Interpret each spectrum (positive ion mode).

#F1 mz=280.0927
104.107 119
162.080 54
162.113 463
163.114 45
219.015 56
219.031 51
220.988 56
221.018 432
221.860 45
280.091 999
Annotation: Tentatively Glycero-3-phosphocholine, C[N+](C)(C)CCOP(=O)([O-])OCC(O)CO (C8H20NO6P, [M+Na]+). This scan alone may not settle the call. RT 0.3 min.
Possible structures for C8H20NO6P [M+Na]+ (probability): Glycero-3-phosphocholine, C[N+](C)(C)CCOP(=O)([O-])OCC(O)CO (0.51) | beta-glycerylphosphocholine, C[N+](C)(C)CCOP(=O)([O-])OC(CO)CO (0.06) | something else (0.43)

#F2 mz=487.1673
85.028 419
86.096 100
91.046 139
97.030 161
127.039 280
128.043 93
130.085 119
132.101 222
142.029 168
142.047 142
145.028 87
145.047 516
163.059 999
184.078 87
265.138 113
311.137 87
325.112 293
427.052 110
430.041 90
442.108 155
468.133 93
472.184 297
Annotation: Mass differences fit C6H10O5 to 325.112, C12H20O10 to 163.059. Ion formula C18H31O15+; adduct and structure open. RT 0.5 min.

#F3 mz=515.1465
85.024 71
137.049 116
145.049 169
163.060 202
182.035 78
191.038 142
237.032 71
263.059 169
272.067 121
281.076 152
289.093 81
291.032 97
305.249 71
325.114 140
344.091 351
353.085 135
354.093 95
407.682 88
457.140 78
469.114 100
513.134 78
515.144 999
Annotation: Mass differences fit C12H20O10 to 191.038. No confident formula. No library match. RT 0.5 min.

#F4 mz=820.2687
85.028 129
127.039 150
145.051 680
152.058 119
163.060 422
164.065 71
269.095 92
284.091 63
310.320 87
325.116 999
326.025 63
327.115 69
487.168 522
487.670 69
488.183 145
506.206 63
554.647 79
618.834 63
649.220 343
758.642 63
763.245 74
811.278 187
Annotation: Best ion formula, uncertain: C31H50NO24+. This scan alone may not settle the call. RT 1.0 min.

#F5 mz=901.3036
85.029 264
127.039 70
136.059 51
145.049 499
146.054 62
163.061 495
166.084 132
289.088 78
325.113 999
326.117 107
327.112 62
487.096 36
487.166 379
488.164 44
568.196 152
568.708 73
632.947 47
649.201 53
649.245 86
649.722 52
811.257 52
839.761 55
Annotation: C33H57O28+; most likely C33H56O28 as [M+H]+. No structure assigned. Class: Organooxygen compounds. RT 1.2 min.
Possible structures for C33H56O28 [M+H]+ (probability): OC1COC(OCC2OC(OC3C(COC4OCC(O)C(O)C4O)OC(OC4C(COC5OCC(O)C(O)C5O)OC(O)C(O)C4O)C(O)C3O)C(O)C(O)C2O)C(O)C1O (0.14) | OCC1OC(O)C(OC2OCC(O)C(O)C2O)C(OC2OC(CO)C(O)C(OC3OC(CO)C(OC4OCC(O)C(O)C4O)C(O)C3O)C2OC2OCC(O)C(O)C2O)C1O (0.10) | OCC1OC(OC2C(O)OC(CO)C(O)C2OC2OC(CO)C(O)C(OC3OCC(O)C(O)C3O)C2OC2OCC(O)C(O)C2O)C(O)C(OC2OCC(O)C(O)C2O)C1O (0.10) | OCC1OC(OC2C(O)C(CO)OC(OC3C(O)COC(OC4COC(OC5C(CO)OC(O)C(OC6OCC(O)C(O)C6O)C5O)C(O)C4O)C3O)C2O)C(O)C(O)C1O (0.08) | OCC1OC(OC2C(OCC3OC(OC4C(CO)OC(O)C(O)C4O)C(O)C(O)C3OC3OC(COC4OCC(O)C(O)C4O)C(O)C(O)C3O)OCC(O)C2O)C(O)C1O (0.06) | something else (0.52)

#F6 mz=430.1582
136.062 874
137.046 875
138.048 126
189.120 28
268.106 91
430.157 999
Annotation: Mass differences fit C6H10O5 to 268.106. C16H24N5O9+; most likely C16H23N5O9 as [M+H]+. No structure assigned. RT 1.4 min.
Possible structures for C16H23N5O9 [M+H]+ (probability): Nc1ncnc2c1ncn2C1OC(CO)C(OC2OC(CO)C(O)C(O)C2O)C1O (0.09) | Nc1ncnc2c1ncn2C1OC(COC2OC(CO)C(O)C(O)C2O)C(O)C1O (in silico) (0.04) | something else (0.87)

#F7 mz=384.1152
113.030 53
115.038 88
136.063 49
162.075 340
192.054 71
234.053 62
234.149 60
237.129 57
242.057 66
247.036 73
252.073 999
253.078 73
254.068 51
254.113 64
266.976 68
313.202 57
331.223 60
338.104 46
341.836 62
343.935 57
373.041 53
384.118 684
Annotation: Mass differences fit C5H8O4 to 252.073. Likely S-N6-succinyladenosine, O=C(O)CC(Nc1ncnc2c1ncn2C1OC(CO)C(O)C1O)C(=O)O (C14H17N5O8, [M+H]+). Class: Purine nucleosides. RT 1.4 min.
Possible structures for C14H17N5O8 [M+H]+ (probability): S-N6-succinyladenosine, O=C(O)CC(Nc1ncnc2c1ncn2C1OC(CO)C(O)C1O)C(=O)O (0.79) | something else (0.21)

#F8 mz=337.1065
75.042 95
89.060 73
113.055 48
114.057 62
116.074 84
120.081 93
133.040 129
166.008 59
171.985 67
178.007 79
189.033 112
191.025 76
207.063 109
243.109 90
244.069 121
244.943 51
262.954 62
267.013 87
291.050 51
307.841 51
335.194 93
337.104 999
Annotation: Small ions: 120.081 C8H10N+, 89.060 C4H9O2+. Possible markers: 120.081 (phenylalanine immonium), 89.060 (polyethylene glycol unit). No confident formula. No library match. RT 1.5 min.

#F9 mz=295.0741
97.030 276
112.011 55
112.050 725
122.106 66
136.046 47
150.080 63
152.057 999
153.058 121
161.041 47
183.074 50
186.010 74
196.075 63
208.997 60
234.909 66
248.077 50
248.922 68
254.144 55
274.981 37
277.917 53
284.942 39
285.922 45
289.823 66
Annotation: Small ions: 112.050 C4H6N3O+, 97.030 C5H5O2+. No confident formula. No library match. RT 2.0 min.

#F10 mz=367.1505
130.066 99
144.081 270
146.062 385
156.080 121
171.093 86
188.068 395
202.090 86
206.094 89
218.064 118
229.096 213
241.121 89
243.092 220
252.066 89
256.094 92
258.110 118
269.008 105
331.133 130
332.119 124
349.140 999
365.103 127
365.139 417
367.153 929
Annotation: Mass differences fit H2O to 349.140. Best ion formula, uncertain: C17H23N2O7+. RT 2.4 min.
Possible structures for C17H22N2O7 [M+H]+ (probability): N-(1-Deoxy-1-fructosyl)tryptophan, O=C(O)C(Cc1c[nH]c2ccccc12)NCC1(O)OC(CO)C(O)C1O (0.22) | O=C(O)C(Cc1c[nH]c2ccccc12)NCC(=O)C(O)C(O)C(O)CO (0.11) | something else (0.67)

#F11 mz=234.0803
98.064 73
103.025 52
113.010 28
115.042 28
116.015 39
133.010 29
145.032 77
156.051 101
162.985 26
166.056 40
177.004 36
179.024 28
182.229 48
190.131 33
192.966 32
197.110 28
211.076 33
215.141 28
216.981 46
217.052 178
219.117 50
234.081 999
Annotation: Best ion formula, uncertain: C9H16NO4S+. The call may need more than this one scan. RT 2.6 min.

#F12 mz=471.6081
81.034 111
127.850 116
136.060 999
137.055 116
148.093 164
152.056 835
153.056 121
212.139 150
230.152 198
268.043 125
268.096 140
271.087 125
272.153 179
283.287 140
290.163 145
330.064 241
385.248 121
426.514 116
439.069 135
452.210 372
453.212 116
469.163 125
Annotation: Small ions: 81.034 C5H5O+. No confident formula. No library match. RT 2.6 min.

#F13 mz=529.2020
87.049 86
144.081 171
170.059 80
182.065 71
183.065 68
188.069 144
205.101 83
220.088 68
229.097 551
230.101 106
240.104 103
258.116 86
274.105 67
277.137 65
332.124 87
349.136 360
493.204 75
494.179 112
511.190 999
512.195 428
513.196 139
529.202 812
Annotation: Mass differences fit H2O to 511.190, C6H12O6 to 349.136. C23H33N2O12+; most likely C23H32N2O12 as [M+H]+. No structure assigned. This scan alone may not settle the call. RT 2.6 min.
Possible structures for C23H32N2O12 [M+H]+ (probability): NC(Cc1c[nH]c2ccccc12)C(=O)OC1C(OC2(CO)OC(CO)C(O)C2O)OC(CO)C(O)C1O (0.11) | something else (0.89)

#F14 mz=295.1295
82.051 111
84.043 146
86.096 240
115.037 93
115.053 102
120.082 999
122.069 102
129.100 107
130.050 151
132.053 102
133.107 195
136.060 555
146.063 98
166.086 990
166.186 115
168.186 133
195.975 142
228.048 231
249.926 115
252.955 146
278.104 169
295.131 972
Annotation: Mass differences fit NH3 to 278.104, C5H7NO3 to 166.086. Assigned ions: 278.104 C14H16NO5+, 166.086 C9H12NO2+, 136.060 C4H10NO4+, 86.096 C5H12N+. Ion formula C14H19N2O5+; adduct and structure open. RT 2.9 min.

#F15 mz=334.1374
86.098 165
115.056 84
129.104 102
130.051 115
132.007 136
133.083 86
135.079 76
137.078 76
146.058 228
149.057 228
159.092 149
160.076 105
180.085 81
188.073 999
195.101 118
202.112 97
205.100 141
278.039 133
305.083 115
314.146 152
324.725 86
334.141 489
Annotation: Small ions: 130.051 C5H8NO3+. No confident formula. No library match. RT 3.4 min.

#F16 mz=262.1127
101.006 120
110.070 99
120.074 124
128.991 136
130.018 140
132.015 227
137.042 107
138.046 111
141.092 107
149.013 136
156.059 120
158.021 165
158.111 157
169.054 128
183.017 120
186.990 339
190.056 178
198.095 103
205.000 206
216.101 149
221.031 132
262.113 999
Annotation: Small ions: 141.092 C8H13O2+. No confident formula. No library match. RT 3.5 min.

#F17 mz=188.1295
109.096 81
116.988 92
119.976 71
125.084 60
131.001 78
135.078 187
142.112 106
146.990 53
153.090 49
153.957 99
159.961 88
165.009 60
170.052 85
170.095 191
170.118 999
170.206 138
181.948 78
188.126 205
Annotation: Mass differences fit H2O to 170.118. Best ion formula, uncertain: C9H18NO3+. RT 3.7 min.
Possible structures for C9H17NO3 [M+H]+ (probability): 8-amino-7-oxononanoic acid, CC(N)C(=O)CCCCCC(=O)O (0.19) | something else (0.81)

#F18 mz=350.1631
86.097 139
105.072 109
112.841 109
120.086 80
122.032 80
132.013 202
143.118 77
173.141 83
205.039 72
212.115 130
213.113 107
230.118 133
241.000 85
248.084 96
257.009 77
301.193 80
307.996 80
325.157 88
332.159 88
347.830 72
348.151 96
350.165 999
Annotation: Small ions: 86.097 C5H12N+. Possible markers: 86.097 (leucine or isoleucine immonium). No confident formula. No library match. RT 3.8 min.

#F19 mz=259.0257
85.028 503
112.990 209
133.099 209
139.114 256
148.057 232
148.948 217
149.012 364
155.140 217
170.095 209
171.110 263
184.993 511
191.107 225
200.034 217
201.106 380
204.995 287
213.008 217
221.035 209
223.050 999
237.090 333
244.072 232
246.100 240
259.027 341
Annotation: Mass differences fit HCl to 223.050, 3 H2O to 204.995. No confident formula. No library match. RT 3.8 min.

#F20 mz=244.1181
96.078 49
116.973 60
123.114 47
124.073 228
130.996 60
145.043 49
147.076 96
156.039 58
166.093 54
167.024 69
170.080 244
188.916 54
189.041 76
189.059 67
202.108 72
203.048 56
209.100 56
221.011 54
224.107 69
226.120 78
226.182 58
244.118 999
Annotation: Mass differences fit C2H2O to 202.108. No confident formula. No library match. RT 4.0 min.

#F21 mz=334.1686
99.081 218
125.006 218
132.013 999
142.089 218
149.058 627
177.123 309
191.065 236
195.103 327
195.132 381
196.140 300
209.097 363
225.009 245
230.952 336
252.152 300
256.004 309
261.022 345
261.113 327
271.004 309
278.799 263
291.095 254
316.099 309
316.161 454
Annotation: No confident formula. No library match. RT 4.1 min.

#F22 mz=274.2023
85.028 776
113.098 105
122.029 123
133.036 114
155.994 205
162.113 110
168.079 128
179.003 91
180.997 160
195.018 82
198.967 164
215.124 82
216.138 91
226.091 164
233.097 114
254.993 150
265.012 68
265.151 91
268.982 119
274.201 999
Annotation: Fragment formulas: 162.113 C7H16NO3+, 85.028 C4H5O2+. Tentatively the lipid CAR 7:0 (C14H27NO4, [M+H]+). RT 4.4 min.

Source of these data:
Source: Mus musculus
MS platform: Bruker impact HD (Q-TOF)
Study design: Metabolomics of maternal and fetal tissues and biofluids in a mouse maternal immune stimulation (MIA) model at embryonic day 17.5. Dams were injected with saline or poly(I:C), and many organs were sampled to study the fetomaternal metabolome and the microbiome's role.
Preparation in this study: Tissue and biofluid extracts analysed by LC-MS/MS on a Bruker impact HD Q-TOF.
Sample metadata: material: fetal liver; treatment: poly(I:C) (maternal immune stimulation); time: embryonic day 17.5
Data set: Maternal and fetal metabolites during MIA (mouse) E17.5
